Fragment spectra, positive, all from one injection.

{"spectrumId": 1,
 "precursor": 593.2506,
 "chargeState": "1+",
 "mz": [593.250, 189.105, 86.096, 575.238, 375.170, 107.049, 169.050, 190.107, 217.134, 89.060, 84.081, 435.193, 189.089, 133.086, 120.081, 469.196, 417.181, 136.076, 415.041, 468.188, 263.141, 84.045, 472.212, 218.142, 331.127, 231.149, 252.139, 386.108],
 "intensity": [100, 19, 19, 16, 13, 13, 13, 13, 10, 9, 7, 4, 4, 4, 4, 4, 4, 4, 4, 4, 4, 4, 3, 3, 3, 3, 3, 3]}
By mass alone: 169.050 C8H9O4+, 136.076 C8H10NO+, 133.086 C6H13O3+, 120.081 C8H10N+, 107.049 C7H7O+, 89.060 C4H9O2+, 86.096 C5H12N+, 84.081 C5H10N+, 84.045 C4H6NO+. Possible markers: 136.076 (tyrosine immonium), 133.086 (polyethylene glycol unit), 120.081 (phenylalanine immonium). Formula: undetermined. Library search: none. RT = 311 s

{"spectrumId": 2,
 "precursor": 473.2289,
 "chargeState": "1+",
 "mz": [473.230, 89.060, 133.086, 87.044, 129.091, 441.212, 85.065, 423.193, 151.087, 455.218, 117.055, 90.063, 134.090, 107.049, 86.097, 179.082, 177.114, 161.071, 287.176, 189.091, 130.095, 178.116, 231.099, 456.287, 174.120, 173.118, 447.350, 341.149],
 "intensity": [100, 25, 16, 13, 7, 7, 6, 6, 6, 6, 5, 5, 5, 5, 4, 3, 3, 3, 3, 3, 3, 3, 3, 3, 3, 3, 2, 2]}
Neutral losses: H2O to 455.218. Ranked ion formulas (unconfirmed): C25H33N2O7+ (score 0.80, explains 78%). The first would be C25H32N2O7 as [M+H]+. If C25H33N2O7+: fragments: 455.218 C25H31N2O6+, 423.193 C24H27N2O5+, 341.149 C19H21N2O4+, 287.176 C17H23N2O2+, 189.091 C12H13O2+, 179.082 C9H11N2O2+, 173.118 C9H17O3+, 161.071 C9H9N2O+, 151.087 C8H11N2O+, 129.091 C7H13O2+, 117.055 C5H9O3+, 107.049 C7H7O+, 87.044 C4H7O2+, 86.097 C5H12N+, 85.065 C5H9O+. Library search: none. RT = 325 s

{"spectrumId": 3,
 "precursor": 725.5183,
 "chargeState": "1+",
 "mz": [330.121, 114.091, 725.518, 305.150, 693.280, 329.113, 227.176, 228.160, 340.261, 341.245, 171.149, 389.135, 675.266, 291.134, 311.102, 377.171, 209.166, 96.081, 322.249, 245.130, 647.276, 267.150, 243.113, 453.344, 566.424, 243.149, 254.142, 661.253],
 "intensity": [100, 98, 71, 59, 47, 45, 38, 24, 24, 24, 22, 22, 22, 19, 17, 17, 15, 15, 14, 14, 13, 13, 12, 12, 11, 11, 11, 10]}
By mass alone: 171.149 C9H19N2O+, 114.091 C6H12NO+, 96.081 C6H10N+. Formula: undetermined. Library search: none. RT = 331 s

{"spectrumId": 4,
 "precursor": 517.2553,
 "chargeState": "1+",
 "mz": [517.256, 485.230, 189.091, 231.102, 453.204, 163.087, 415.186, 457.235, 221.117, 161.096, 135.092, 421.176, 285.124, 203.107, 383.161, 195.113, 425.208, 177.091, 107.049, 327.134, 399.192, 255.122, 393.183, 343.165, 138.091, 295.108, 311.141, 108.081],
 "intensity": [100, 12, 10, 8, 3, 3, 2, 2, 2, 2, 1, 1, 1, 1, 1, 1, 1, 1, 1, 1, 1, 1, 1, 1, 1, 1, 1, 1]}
Neutral losses: CH4O to 485.230, C2H4O2 to 457.235. By mass alone: 138.091 C8H12NO+, 135.092 C8H11N2+, 108.081 C7H10N+, 107.049 C7H7O+. Ranked ion formulas (unconfirmed): C27H37N2O8+ (score 0.45, explains 100%). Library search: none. RT = 338 s

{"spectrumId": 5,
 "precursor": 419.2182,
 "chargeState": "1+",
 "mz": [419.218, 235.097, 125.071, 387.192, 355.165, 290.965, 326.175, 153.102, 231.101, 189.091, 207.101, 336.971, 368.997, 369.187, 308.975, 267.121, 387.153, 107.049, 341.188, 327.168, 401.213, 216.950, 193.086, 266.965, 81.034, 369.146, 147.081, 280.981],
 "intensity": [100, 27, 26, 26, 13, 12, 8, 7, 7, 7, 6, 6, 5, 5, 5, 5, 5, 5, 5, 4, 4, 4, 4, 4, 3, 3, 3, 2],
 "assignment": ["C22H31N2O6+ precursor", "C13H15O4+", "C6H9N2O+", "C21H27N2O5+ (CH4O lost)", "C20H23N2O4+ (C2H8O2 lost)", "", "C20H24NO3+ (C2H7NO3 lost)", "C8H13N2O+", "C14H15O3+", "C12H13O2+", "C12H15O3+", "", "", "", "", "", "", "C7H7O+", "", "C16H25NO6+•", "", "", "C11H13O3+", "", "C5H5O+", "", "C10H11O+", ""]}
Tentative composition C22H31N2O6+. RT = 346 s.
Structure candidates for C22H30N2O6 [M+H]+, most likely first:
COCCNC(=O)COc1ccc(OCCNCC(O)COc2ccccc2)cc1 (0.07)
COCCNC(=O)CC1CC2c3cc(NC(=O)CC4CC4)ccc3OC2C(CO)O1 (0.04)
something else (0.89)

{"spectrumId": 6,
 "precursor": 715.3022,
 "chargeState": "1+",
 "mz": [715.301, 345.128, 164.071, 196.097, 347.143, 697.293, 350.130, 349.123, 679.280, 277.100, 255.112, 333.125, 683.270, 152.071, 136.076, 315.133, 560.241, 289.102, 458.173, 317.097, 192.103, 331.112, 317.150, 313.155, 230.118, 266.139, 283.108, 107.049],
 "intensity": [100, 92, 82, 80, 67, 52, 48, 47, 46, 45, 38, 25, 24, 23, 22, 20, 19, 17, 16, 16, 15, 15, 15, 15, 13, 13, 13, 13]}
Neutral losses: H2O to 697.293, 2 H2O to 679.280. Ranked ion formulas (unconfirmed): C37H45F2N2O10+ (score 0.90, explains 96%); C35H47N4O10S+ (score 0.08, explains 96%). The first would be C37H44F2N2O10 as [M+H]+. If C37H45F2N2O10+: fragment formulas: 697.293 C37H43F2N2O9+, 331.112 C25H15O+, 315.133 C17H19N2O4+, 313.155 C18H21N2O3+, 277.100 C11H15F2N2O4+, 255.112 C15H15N2O2+, 230.118 C14H16NO2+, 196.097 C10H14NO3+, 164.071 C9H10NO2+, 152.071 C8H10NO2+, 136.076 C8H10NO+, 107.049 C7H7O+. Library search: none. RT = 351 s

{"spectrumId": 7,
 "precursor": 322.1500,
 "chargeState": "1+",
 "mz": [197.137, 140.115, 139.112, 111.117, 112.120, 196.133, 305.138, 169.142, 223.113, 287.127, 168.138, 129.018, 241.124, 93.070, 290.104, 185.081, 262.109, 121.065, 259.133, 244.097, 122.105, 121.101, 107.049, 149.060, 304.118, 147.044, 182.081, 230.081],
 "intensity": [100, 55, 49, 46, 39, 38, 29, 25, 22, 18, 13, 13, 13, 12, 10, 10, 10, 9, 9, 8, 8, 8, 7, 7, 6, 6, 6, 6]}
By mass alone: 129.018 C5H5O4+, 121.101 C9H13+, 121.065 C8H9O+, 111.117 C8H15+, 107.049 C7H7O+, 93.070 C7H9+. Formula: undetermined. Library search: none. RT = 354 s

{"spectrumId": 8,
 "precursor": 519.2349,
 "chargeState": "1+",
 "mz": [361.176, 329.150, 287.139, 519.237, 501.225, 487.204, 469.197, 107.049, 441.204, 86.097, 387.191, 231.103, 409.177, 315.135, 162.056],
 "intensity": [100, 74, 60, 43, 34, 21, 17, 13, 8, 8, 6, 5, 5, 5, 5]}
Neutral losses: H2O to 501.225. By mass alone: 107.049 C7H7O+, 86.097 C5H12N+. Formula: undetermined. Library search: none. RT = 355 s

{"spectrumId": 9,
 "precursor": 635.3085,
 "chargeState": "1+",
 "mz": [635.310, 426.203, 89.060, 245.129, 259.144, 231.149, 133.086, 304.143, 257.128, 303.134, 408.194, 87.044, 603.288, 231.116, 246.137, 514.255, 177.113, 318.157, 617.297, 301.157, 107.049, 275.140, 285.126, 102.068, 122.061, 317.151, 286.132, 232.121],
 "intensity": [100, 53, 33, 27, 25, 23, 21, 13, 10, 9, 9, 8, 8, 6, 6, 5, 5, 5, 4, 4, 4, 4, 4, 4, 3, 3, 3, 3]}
By mass alone: 133.086 C6H13O3+, 122.061 C7H8NO+, 107.049 C7H7O+, 89.060 C4H9O2+, 87.044 C4H7O2+. Possible markers: 133.086 (polyethylene glycol unit), 89.060 (polyethylene glycol unit). Ranked ion formulas (unconfirmed): C34H43N4O8+ (score 0.23, explains 92%). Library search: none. RT = 356 s

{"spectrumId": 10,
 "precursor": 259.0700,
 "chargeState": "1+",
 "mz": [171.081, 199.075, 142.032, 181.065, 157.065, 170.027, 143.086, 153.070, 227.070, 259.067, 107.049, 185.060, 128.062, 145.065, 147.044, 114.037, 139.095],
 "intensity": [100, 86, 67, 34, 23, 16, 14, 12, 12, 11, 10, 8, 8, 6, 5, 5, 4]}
By mass alone: 107.049 C7H7O+. Formula: undetermined. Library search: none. RT = 358 s

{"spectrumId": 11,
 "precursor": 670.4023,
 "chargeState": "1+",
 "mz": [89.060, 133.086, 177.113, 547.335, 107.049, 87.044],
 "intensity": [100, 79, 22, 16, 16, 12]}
Ranked ion formulas (unconfirmed): C31H60NO14+ (score 0.61, explains 100%). The first would be C31H56O14 as [M+NH4]+. If C31H60NO14+: fragment formulas: 547.335 C24H51O13+, 177.113 C8H17O4+, 133.086 C6H13O3+, 107.049 C7H7O+, 89.060 C4H9O2+, 87.044 C4H7O2+. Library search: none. RT = 358 s

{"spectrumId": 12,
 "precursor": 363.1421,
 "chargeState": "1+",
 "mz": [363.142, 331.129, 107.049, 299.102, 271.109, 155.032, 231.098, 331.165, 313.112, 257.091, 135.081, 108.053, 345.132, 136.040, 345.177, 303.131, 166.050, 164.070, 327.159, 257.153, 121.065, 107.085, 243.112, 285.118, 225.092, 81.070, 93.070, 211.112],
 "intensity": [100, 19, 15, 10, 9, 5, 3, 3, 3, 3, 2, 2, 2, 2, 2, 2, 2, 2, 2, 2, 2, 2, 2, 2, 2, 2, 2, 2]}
Neutral losses: H2O to 345.132. By mass alone: 135.081 C9H11O+, 121.065 C8H9O+, 107.085 C8H11+, 107.049 C7H7O+, 93.070 C7H9+, 81.070 C6H9+. Formula: undetermined. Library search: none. RT = 360 s

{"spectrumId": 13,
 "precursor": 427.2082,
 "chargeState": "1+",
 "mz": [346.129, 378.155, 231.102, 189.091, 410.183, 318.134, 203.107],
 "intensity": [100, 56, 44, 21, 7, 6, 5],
 "assignment": ["C18H20NO6+ (C2H11NO2 lost)", "C19H24NO7+ (CH7NO lost)", "C14H15O3+", "C12H13O2+", "", "C17H20NO5+", "C13H15O2+"]}
Tentative composition C20H31N2O8+. Another ion of the same compound would help confirm this. RT = 368 s

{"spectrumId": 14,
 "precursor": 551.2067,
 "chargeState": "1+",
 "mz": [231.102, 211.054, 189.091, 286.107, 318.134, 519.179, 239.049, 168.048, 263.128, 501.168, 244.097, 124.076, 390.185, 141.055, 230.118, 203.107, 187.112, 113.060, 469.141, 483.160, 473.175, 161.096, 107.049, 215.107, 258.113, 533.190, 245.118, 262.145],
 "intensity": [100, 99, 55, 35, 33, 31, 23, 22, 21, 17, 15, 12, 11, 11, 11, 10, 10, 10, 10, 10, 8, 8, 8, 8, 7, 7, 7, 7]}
By mass alone: 141.055 C7H9O3+, 124.076 C7H10NO+, 113.060 C6H9O2+, 107.049 C7H7O+. Ranked ion formulas (unconfirmed): C26H35N2O9S+ (score 0.33, explains 96%). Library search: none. RT = 372 s

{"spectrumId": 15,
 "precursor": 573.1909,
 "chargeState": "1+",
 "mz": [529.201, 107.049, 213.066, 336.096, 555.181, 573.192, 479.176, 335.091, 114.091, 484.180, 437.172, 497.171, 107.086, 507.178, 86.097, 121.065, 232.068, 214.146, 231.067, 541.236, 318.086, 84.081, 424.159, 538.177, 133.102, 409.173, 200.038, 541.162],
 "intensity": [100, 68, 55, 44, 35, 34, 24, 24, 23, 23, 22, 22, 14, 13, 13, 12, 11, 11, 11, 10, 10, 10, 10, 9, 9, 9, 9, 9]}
Neutral losses: H2O to 555.181, CO2 to 529.201. Ranked ion formulas (unconfirmed): C28H33N2O9S+ (score 0.66, explains 90%). If C28H33N2O9S+: fragments: 555.181 C28H31N2O8S+, 529.201 C27H33N2O7S+, 507.178 C27H27N2O8+, 484.180 C26H30NO6S+, 479.176 C24H31O8S+, 437.172 C24H25N2O6+, 424.159 C24H26NO4S+, 409.173 C27H25N2S+, 318.086 C9H20NO9S+, 213.066 C12H9N2O2+, 200.038 C8H10NO3S+, 133.102 C10H13+, 121.065 C8H9O+, 114.091 C6H12NO+, 107.086 C8H11+, 107.049 C7H7O+, 86.097 C5H12N+, 84.081 C5H10N+. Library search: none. RT = 379 s

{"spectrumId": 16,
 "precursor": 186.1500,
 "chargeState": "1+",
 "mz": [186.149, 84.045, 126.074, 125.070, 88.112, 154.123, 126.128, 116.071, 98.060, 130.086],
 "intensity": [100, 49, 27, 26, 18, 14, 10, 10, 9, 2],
 "assignment": ["C10H20NO2+ precursor", "C4H6NO+", "", "", "C5H14N+ (C5H6O2 lost)", "C9H16NO+ (CH4O lost)", "C8H16N+ (C2H4O2 lost)", "C5H10NO2+ (C5H10 lost)", "C5H8NO+ (C5H12O lost)", "C6H12NO2+ (C4H8 lost)"]}
Likely formula C10H19NO2 ([M+H]+, ion C10H20NO2+). RT = 382 s

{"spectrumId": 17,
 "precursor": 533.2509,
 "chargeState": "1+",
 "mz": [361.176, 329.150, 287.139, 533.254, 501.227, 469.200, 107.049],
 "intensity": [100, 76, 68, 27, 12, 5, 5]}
Formula: undetermined. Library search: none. RT = 385 s

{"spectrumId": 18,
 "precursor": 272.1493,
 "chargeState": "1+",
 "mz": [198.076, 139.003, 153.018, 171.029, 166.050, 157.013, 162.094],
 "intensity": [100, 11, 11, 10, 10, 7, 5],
 "assignment": ["C9H12NO4+ (C4H10O lost)", "", "", "C7H7O5+", "", "C6H5O5+", ""]}
Tentative composition C13H22NO5+. RT = 389 s

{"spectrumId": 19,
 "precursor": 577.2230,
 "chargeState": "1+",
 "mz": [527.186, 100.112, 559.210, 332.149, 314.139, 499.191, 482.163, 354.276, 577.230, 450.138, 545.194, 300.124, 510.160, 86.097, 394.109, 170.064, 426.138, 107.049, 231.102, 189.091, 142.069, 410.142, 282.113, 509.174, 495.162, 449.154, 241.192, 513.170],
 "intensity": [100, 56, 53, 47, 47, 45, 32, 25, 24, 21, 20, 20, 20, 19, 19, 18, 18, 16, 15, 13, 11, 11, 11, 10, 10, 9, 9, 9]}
By mass alone: 107.049 C7H7O+, 100.112 C6H14N+, 86.097 C5H12N+. Possible markers: 86.097 (leucine or isoleucine immonium). Formula: undetermined. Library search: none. RT = 405 s

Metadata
Source given for the study: environmental samples
Acquired on: Q Exactive
This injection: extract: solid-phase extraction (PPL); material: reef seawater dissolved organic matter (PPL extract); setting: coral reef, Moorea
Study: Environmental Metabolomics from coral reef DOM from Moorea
